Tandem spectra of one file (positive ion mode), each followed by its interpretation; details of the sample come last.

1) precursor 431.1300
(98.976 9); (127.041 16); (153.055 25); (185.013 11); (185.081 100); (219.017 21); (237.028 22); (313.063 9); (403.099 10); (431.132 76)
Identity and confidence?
Ion formula probably C20H24NaO9+. This ion alone may not settle the call. Elutes at 1.6 min.
Annotated peaks: m/z 153.055 C8H9O3+; m/z 185.081 C9H13O4+; m/z 403.099 C18H20NaO9+ loss of C2H4; m/z 431.132 C20H24NaO9+ precursor

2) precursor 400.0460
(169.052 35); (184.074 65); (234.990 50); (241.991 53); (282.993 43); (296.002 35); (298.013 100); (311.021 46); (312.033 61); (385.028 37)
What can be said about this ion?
Formula candidates: C17H15NNaO7S+ (95% of fragment height). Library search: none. Elutes at 1.6 min.

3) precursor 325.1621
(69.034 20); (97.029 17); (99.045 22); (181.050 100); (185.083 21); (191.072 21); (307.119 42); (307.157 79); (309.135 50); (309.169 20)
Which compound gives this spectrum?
No formula scored well. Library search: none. Elutes at 1.6 min.

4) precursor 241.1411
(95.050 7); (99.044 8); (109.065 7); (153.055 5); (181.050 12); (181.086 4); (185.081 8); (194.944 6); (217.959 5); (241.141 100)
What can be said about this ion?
No formula scored well. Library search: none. Elutes at 1.6 min.

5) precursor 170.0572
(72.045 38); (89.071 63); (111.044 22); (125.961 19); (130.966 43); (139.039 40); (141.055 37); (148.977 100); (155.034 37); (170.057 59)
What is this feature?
Small ions: 72.045 C3H6NO+. No formula scored well. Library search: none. Elutes at 1.6 min.

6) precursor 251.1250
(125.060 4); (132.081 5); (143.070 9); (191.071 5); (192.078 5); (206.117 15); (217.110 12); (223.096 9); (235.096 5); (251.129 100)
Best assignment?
Small ions: 132.081 C9H10N+. No formula scored well. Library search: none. Elutes at 1.6 min.

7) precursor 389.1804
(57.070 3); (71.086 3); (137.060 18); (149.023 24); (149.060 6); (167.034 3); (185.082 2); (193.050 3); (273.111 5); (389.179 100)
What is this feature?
Small ions: 71.086 C5H11+, 57.070 C4H9+. No formula scored well. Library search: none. Elutes at 1.6 min.

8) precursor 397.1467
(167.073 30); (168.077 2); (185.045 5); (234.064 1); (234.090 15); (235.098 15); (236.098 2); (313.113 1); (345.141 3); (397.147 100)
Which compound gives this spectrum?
Composition C17H26NaO9+; not identified further. A better scan would help confirm this. Elutes at 1.6 min.

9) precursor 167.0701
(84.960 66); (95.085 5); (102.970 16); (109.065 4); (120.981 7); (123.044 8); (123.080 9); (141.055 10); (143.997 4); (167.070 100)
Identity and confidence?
Composition C9H11O3+; not identified further. A better scan would help confirm this. Elutes at 1.6 min.

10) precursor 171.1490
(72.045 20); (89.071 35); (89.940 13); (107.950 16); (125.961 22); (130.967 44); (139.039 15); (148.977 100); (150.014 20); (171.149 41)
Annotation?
Ion formula probably C9H19N2O+. A better scan would help confirm this. Much of the strong signal is not assigned to this ion. Elutes at 1.6 min.

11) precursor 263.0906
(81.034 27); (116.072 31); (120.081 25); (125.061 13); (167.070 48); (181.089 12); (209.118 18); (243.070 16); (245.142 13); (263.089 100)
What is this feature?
Small ions: 120.081 C8H10N+, 116.072 C5H10NO2+. Often a marker: 120.081 (phenylalanine immonium); isomers are possible. No formula scored well. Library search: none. Elutes at 1.7 min.

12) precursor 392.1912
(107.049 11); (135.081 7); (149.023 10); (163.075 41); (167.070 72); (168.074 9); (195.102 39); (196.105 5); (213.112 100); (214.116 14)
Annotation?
[M+NH4]+ of C17H26O9; a weak lead is Dihydrosyringin, COc1cc(CCCO)cc(OC)c1OC1OC(CO)C(O)C(O)C1O or something close to it. Class: Organooxygen compounds. Elutes at 1.7 min.
Possible structures for C17H26O9 [M+NH4]+ (probability): Dihydrosyringin, COc1cc(CCCO)cc(OC)c1OC1OC(CO)C(O)C(O)C1O 0.62; other 0.38
Annotated peaks: m/z 107.049 C7H7O+; m/z 135.081 C9H11O+; m/z 149.023 C8H5O3+; m/z 163.075 C10H11O2+; m/z 167.070 C9H11O3+; m/z 195.102 C11H15O3+; m/z 213.112 C11H17O4+

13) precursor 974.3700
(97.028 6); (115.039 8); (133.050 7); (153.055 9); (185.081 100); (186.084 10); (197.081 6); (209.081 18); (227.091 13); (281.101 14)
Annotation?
Ion formula probably C40H64NO26+. Elutes at 1.7 min.
Annotated peaks: m/z 97.028 C5H5O2+; m/z 115.039 C5H7O3+; m/z 133.050 C5H9O4+; m/z 153.055 C8H9O3+; m/z 185.081 C9H13O4+; m/z 197.081 C10H13O4+; m/z 209.081 C11H13O4+; m/z 227.091 C11H15O5+; m/z 281.101 C14H17O6+

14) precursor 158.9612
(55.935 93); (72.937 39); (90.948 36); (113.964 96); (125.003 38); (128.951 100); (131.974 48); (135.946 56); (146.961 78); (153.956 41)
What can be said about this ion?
Reads as inorganic or metal-containing ion. Elutes at 1.7 min.

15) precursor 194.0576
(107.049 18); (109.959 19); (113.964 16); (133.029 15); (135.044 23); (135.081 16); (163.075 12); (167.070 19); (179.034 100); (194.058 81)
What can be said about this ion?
Reads as calcium adduct ion (CaC5H13N3ONa+). Elutes at 1.7 min.

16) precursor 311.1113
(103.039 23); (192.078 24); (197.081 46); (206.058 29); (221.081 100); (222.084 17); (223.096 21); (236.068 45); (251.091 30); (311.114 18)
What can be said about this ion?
Composition C15H19O7+; not identified further. A better scan would help confirm this. Elutes at 1.7 min.
Annotated peaks: m/z 103.039 C4H7O3+; m/z 197.081 C10H13O4+; m/z 221.081 C12H13O4+ loss of C3H6O3; m/z 223.096 C12H15O4+ loss of C3H4O3; m/z 251.091 C13H15O5+ loss of C2H4O2; m/z 311.114 C15H19O7+ precursor

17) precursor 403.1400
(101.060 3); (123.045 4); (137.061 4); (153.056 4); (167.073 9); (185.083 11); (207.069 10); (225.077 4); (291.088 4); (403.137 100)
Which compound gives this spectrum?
Formula candidates: C22H19N4O4+ (96% of fragment height). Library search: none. Elutes at 1.7 min.

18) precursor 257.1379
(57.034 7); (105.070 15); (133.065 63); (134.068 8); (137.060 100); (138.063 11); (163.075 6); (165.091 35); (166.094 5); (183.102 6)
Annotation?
[M+H]+ of C13H20O5; best candidate, uncertain: 2-[4-(3-Hydroxypropyl)-2-methoxyphenoxy]-1,3-propanediol, COc1cc(CCCO)ccc1OC(CO)CO. Class: Phenol ethers. Elutes at 1.7 min.
Possible structures for C13H20O5 [M+H]+ (probability): 2-[4-(3-Hydroxypropyl)-2-methoxyphenoxy]-1,3-propanediol, COc1cc(CCCO)ccc1OC(CO)CO 0.64; other 0.36
Annotated peaks: m/z 57.034 C3H5O+; m/z 105.070 C8H9+; m/z 133.065 C9H9O+; m/z 137.060 C8H9O2+; m/z 163.075 C10H11O2+ loss of C3H10O3; m/z 165.091 C10H13O2+ loss of C3H8O3; m/z 183.102 C10H15O3+ loss of C3H6O2

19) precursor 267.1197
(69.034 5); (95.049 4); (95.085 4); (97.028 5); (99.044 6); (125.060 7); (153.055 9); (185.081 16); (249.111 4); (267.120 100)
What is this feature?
C12H20NaO5+; most likely C12H20O5 as [M+Na]+. No structure assigned. A better scan would help confirm this. Elutes at 1.8 min.
Annotated peaks: m/z 69.034 C4H5O+; m/z 95.049 C6H7O+; m/z 95.085 C7H11+; m/z 97.028 C5H5O2+; m/z 99.044 C5H7O2+; m/z 125.060 C7H9O2+; m/z 153.055 C8H9O3+; m/z 185.081 C9H13O4+ loss of C3H7NaO; m/z 249.111 C12H18NaO4+ loss of H2O; m/z 267.120 C12H20NaO5+ precursor

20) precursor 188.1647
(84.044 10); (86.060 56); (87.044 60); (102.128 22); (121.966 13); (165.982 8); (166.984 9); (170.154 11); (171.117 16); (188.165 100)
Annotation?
C10H22NO2+; most likely C10H21NO2 as [M+H]+. No structure assigned. A better scan would help confirm this. Elutes at 1.8 min.
Possible structures for C10H21NO2 [M+H]+ (probability): 4-(hexylamino)butanoic acid, CCCCCCNCCCC(=O)O 0.14; other 0.86
Annotated peaks: m/z 84.044 C4H6NO+; m/z 86.060 C4H8NO+; m/z 87.044 C4H7O2+; m/z 102.128 C6H16N+ loss of C4H6O2; m/z 170.154 C10H20NO+ loss of H2O; m/z 188.165 C10H22NO2+ precursor

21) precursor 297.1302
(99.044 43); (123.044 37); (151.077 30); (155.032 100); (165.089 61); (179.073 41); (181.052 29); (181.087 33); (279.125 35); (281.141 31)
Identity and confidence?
Precursor loses C5H8O4 to 165.089. No formula scored well. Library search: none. Elutes at 1.8 min.

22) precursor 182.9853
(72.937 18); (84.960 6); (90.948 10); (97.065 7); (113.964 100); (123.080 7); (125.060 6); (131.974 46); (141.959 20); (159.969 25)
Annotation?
Reads as inorganic or metal-containing ion. Elutes at 1.8 min.

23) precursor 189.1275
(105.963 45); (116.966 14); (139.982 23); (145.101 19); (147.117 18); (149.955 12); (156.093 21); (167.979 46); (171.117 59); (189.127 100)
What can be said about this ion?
Ion formula probably C13H17O+. Elutes at 1.8 min.

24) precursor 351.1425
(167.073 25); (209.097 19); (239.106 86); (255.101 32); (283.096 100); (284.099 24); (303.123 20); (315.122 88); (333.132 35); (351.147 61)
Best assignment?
Precursor loses H2O to 333.132, 2 H2O to 315.122. Formula candidates: C17H20N4NaO3+ (97% of fragment height). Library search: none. Elutes at 1.8 min.

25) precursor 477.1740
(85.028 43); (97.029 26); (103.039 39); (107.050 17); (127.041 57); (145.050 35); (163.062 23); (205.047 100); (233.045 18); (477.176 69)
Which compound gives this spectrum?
Small ions: 103.039 C4H7O3+, 85.028 C4H5O2+. No formula scored well. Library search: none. Elutes at 1.8 min.

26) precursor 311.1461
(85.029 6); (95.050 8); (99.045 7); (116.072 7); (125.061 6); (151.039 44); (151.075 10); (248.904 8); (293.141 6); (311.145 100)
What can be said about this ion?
C14H24NaO6+; most likely C14H24O6 as [M+Na]+. No structure assigned. Elutes at 1.8 min.
Annotated peaks: m/z 85.029 C4H5O2+; m/z 95.050 C6H7O+; m/z 99.045 C5H7O2+; m/z 125.061 C7H9O2+; m/z 151.039 C8H7O3+; m/z 151.075 C9H11O2+; m/z 311.145 C14H24NaO6+ precursor

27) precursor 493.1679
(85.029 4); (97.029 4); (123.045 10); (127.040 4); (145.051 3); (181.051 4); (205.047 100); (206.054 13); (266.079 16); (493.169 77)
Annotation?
C22H30NaO11+; most likely C22H30O11 as [M+Na]+. No structure assigned. A better scan would help confirm this. Elutes at 1.8 min.
Possible structures for C22H30O11 [M+Na]+ (probability): COc1cc(C(O)C(CO)Oc2c(OC)cc(C(O)C(O)CO)cc2OC)cc(OC)c1O (in silico) 0.15; other 0.85
Annotated peaks: m/z 85.029 C4H5O2+; m/z 123.045 C7H7O2+; m/z 127.040 C6H7O3+; m/z 181.051 C9H9O4+; m/z 205.047 C9H10NaO4+; m/z 493.169 C22H30NaO11+ precursor

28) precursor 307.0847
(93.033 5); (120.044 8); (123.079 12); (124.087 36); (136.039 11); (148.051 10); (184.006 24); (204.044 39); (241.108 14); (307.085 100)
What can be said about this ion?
[M+H]+ of C13H14N4O3S, probably Cc1cc(C)nc(NS(=O)(=O)c2ccc(NC=O)cc2)n1. Class: Benzene and substituted derivatives. Elutes at 1.9 min.
Possible structures for C13H14N4O3S [M+H]+ (probability): Cc1cc(C)nc(NS(=O)(=O)c2ccc(NC=O)cc2)n1 0.73; other 0.27
Annotated peaks: m/z 93.033 C6H5O+; m/z 120.044 C7H6NO+ from *c1ccc(NC=O)cc1; m/z 124.087 C6H10N3+ from *Nc1nc(C)cc(C)n1; m/z 136.039 C7H6NO2+; m/z 148.051 C7H6N3O+; m/z 184.006 C7H6NO3S+ from *S(=O)(=O)c1ccc(NC=O)cc1; m/z 204.044 C6H10N3O3S+; m/z 241.108 C13H13N4O+ loss of H2O2S; m/z 307.085 C13H15N4O3S+ precursor

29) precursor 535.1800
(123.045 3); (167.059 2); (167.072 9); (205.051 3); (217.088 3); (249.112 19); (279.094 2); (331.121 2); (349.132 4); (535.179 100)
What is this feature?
Ion formula probably C24H32NaO12+. This ion alone may not settle the call. Elutes at 1.9 min.
Annotated peaks: m/z 123.045 C7H7O2+; m/z 205.051 C11H9O4+; m/z 217.088 C13H13O3+; m/z 249.112 C14H17O4+; m/z 331.121 C11H23O11+; m/z 349.132 C11H25O12+; m/z 535.179 C24H32NaO12+ precursor

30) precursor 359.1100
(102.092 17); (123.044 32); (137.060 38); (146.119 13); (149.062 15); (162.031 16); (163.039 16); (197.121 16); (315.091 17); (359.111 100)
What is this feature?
Ion formula probably C19H19O7+. A better scan would help confirm this. Elutes at 1.9 min.

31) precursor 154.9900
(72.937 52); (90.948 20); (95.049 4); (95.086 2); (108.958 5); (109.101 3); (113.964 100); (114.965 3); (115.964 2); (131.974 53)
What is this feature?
Reads as inorganic or metal-containing ion. Elutes at 1.9 min.

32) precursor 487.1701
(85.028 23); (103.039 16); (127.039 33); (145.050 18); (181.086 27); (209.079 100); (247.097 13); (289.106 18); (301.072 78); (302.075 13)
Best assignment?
Small ions: 103.039 C4H7O3+, 85.028 C4H5O2+. No formula scored well. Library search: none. Elutes at 1.9 min.

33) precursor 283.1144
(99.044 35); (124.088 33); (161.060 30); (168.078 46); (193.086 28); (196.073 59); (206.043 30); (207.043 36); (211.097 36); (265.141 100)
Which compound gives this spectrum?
No formula scored well. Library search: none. Elutes at 1.9 min.

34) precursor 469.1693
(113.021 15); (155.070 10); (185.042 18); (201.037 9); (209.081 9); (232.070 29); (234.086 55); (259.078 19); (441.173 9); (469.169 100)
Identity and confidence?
C20H30NaO11+; most likely C20H30O11 as [M+Na]+. No structure assigned. A better scan would help confirm this. Elutes at 1.9 min.
Possible structures for C20H30O11 [M+Na]+ (probability): COc1cc(C=CCO)cc(OC)c1OC(CO)COC1OC(CO)C(O)C(O)C1O 0.31; other 0.69
Annotated peaks: m/z 113.021 C3H6NaO3+; m/z 155.070 C8H11O3+; m/z 185.042 C6H10NaO5+; m/z 201.037 C6H10NaO6+; m/z 209.081 C11H13O4+; m/z 259.078 C9H16NaO7+; m/z 441.173 C19H30NaO10+ loss of CO; m/z 469.169 C20H30NaO11+ precursor

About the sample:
Organism or sample type: Homo sapiens
MS platform: Q Exactive
Preparation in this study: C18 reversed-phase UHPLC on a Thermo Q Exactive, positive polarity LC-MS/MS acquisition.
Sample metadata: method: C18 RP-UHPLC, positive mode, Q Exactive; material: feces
Dataset: ONR HumanStudy
Accession: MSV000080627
